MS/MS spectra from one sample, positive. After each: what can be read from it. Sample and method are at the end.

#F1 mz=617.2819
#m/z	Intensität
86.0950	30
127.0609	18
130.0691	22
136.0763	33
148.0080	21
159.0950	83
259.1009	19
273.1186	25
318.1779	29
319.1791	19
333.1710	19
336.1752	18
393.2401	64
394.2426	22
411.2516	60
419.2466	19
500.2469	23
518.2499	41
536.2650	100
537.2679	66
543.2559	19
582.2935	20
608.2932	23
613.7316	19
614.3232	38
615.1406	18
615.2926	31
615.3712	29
By mass alone: 86.0950 C5H12N+. Possible markers: 86.0950 (leucine or isoleucine immonium). It comes off at 224 s.

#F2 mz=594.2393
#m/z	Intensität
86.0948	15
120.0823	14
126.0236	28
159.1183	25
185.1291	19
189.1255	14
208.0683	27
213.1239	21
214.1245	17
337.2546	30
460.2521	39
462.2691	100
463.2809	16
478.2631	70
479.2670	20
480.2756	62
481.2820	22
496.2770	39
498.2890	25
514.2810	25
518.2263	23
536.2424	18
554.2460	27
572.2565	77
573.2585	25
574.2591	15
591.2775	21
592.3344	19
Best ion formula, uncertain: C26H44NO10S2+. Confidence 0.61. It comes off at 228 s.
Fragment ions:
  86.0948 C5H12N+
  189.1255 C13H17O+
  496.2770 C26H42NO6S+ (loss of H2O4S)
  498.2890 C26H44NO6S+ (loss of O4S)
  514.2810 C26H44NO7S+ (loss of SO3)
  518.2263 C24H40NO7S2+ (loss of C2H4O3)
Possible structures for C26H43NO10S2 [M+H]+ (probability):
  0.14 Taurocholenate sulfate, CC(C=CC(=O)NCCS(=O)(=O)O)C1CCC2C3C(O)CC4CC(OS(=O)(=O)O)CCC4(C)C3CC(O)C12C
  0.04 CC(CCC(=O)NCCS(=O)(=O)O)C1CCC2C3C(O)C=C4CC(OS(=O)(=O)O)CCC4(C)C3CC(O)C12C
  0.82 something else

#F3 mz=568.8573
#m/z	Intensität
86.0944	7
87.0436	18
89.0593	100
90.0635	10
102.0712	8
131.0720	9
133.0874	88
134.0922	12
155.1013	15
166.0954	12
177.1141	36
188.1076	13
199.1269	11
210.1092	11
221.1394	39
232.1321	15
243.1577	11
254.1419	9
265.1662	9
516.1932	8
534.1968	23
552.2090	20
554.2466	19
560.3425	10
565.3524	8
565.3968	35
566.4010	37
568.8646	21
By mass alone: 89.0593 C4H9O2+, 87.0436 C4H7O2+. Possible markers: 89.0593 (polyethylene glycol unit). It comes off at 242 s.

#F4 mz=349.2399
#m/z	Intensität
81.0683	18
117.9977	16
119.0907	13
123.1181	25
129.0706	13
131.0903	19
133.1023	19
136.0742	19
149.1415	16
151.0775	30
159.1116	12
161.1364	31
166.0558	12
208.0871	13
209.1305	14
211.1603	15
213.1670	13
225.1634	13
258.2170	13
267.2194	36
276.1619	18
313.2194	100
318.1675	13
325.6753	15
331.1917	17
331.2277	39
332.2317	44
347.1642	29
The ion is C21H33O4+. A better scan would help confirm this. Much of the strong signal is not assigned to this ion. It comes off at 274 s.

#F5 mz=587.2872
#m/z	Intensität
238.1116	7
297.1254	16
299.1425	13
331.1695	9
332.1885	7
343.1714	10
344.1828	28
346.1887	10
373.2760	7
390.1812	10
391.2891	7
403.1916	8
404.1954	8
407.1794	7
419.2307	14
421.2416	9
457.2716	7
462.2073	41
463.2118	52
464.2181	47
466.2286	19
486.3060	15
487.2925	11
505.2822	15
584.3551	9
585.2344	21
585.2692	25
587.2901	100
Best ion formula, uncertain: C33H39N4O6+. The call may need more than this one scan. Confidence 0.62. It comes off at 302 s.
Fragment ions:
  299.1425 C22H19O+
  331.1695 C23H23O2+
  343.1714 C24H23O2+
  391.2891 C25H35N4+
  403.1916 C26H27O4+
  404.1954 C24H26N3O3+
  462.2073 C31H28NO3+
  463.2118 C28H31O6+
  466.2286 C26H32N3O5+
  487.2925 C31H39N2O3+ (loss of C2N2O3)
  505.2822 C29H37N4O4+ (loss of C4H2O2)
  587.2901 C33H39N4O6+ (precursor)
Possible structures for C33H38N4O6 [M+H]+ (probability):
  0.25 C=CC1=C(C)C(Cc2[nH]c(C=c3[nH]c(=CC4=NC(=O)C(C)C4=CC)c(C)c3CCC(=O)O)c(CCC(=O)O)c2C)NC1=O
  0.75 something else

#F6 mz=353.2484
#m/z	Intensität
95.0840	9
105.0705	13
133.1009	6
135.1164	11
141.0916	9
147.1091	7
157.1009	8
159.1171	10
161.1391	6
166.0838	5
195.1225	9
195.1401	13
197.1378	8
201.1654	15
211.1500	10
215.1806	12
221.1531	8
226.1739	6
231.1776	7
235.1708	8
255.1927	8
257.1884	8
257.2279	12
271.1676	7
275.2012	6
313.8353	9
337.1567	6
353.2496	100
Best ion formula, uncertain: C24H33O2+. A better scan would help confirm this. Confidence 0.75. It comes off at 335 s.
Fragment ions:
  95.0840 C7H11+
  105.0705 C8H9+
  133.1009 C10H13+
  135.1164 C10H15+
  141.0916 C8H13O2+
  157.1009 C12H13+
  159.1171 C12H15+
  201.1654 C15H21+
  211.1500 C16H19+
  215.1806 C16H23+
  221.1531 C14H21O2+
  235.1708 C15H23O2+
  257.1884 C18H25O+ (loss of C6H8O)
  257.2279 C19H29+ (loss of C5H4O2)
  271.1676 C18H23O2+ (loss of C6H10)
  275.2012 C18H27O2+ (loss of C6H6)
  353.2496 C24H33O2+ (precursor)

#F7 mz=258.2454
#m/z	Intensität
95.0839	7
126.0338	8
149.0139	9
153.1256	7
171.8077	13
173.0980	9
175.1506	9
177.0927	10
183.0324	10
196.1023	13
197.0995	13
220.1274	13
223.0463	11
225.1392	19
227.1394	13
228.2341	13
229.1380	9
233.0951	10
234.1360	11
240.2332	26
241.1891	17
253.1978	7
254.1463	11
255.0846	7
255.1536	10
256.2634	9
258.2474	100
Neutral losses: H2O to 240.2332, CH2O to 228.2341. It comes off at 359 s.

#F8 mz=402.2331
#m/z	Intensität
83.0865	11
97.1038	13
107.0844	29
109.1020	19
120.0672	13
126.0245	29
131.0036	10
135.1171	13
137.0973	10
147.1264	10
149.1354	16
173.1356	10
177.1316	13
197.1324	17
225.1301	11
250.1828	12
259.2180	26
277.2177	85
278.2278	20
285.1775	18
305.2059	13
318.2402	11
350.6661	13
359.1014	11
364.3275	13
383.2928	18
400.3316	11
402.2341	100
A weak lead: FA 18:3;O amide of taurine, C20H35NO5S, [M+H]+. A better scan would help confirm this. Confidence 0.54. It comes off at 369 s.
Fragment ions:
  83.0865 C6H11+
  107.0844 C8H11+
  109.1020 C8H13+
  135.1171 C10H15+
  137.0973 C9H13O+
  173.1356 C10H21S+
  177.1316 C9H21OS+
  197.1324 C15H17+
  225.1301 C13H21OS+
  250.1828 C12H28NO2S+
  402.2341 C20H36NO5S+ (precursor)

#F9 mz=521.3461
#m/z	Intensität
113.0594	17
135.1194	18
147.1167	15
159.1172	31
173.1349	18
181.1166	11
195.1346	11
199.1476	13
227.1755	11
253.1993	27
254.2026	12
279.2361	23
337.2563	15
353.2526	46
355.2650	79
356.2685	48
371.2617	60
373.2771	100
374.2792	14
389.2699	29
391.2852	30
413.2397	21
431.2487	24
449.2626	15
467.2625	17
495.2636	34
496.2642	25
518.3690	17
Best ion formula, uncertain: C30H49O7+. Class: Steroids and steroid derivatives. Confidence 0.82. It comes off at 374 s.
Fragment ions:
  113.0594 C6H9O2+
  147.1167 C11H15+
  159.1172 C12H15+
  199.1476 C15H19+
  337.2563 C17H37O6+
  353.2526 C17H37O7+
  355.2650 C24H35O2+
  371.2617 C24H35O3+
  373.2771 C24H37O3+
  389.2699 C24H37O4+
  391.2852 C24H39O4+

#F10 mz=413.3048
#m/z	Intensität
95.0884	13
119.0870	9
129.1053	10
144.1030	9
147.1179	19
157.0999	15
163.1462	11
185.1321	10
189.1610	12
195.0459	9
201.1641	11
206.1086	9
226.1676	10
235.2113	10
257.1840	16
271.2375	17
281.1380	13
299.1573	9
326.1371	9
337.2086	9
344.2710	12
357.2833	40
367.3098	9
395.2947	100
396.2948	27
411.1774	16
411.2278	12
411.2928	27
Best ion formula, uncertain: C27H41O3+. It comes off at 376 s.

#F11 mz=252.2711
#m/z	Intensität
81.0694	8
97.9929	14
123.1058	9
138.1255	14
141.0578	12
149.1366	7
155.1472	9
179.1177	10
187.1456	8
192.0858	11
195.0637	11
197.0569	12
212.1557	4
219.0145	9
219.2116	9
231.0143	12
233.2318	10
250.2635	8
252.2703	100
Best ion formula, uncertain: C17H34N+. Possibly formed in the source. It comes off at 418 s.

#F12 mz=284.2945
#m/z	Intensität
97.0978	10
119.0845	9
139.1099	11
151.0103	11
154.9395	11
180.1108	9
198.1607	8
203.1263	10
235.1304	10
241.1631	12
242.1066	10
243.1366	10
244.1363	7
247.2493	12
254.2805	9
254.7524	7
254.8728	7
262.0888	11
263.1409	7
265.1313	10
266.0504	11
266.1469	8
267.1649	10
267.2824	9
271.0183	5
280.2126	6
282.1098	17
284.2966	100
Best ion formula, uncertain: C18H38NO+. It comes off at 433 s.

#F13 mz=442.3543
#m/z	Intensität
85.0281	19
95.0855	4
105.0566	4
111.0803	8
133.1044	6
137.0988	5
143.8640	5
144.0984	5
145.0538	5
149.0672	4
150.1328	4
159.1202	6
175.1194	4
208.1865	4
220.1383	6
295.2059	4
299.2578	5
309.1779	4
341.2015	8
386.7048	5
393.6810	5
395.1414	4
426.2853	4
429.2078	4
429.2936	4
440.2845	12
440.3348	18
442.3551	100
Best ion formula, uncertain: C25H48NO5+. A better scan would help confirm this. It comes off at 440 s.

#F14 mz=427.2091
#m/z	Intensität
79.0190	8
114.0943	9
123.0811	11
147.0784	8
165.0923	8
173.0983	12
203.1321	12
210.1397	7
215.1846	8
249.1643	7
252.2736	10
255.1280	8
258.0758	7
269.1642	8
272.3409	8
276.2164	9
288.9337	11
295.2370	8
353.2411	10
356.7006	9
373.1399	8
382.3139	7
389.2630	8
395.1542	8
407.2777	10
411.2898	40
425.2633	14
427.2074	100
Best ion formula, uncertain: C23H32NaO6+. Another ion of the same compound would help confirm this. It comes off at 446 s.

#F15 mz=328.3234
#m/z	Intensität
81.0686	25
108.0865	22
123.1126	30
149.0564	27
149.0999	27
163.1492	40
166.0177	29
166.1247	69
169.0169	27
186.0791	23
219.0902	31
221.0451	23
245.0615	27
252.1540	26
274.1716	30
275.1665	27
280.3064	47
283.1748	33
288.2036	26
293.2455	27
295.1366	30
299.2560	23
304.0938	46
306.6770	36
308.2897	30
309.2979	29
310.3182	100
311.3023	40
Best ion formula, uncertain: C20H42NO2+. A better scan would help confirm this. Much of the strong signal is not assigned to this ion. It comes off at 448 s.

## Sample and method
Sample origin: Mus musculus
Mass spectrometer: maXis
Preparation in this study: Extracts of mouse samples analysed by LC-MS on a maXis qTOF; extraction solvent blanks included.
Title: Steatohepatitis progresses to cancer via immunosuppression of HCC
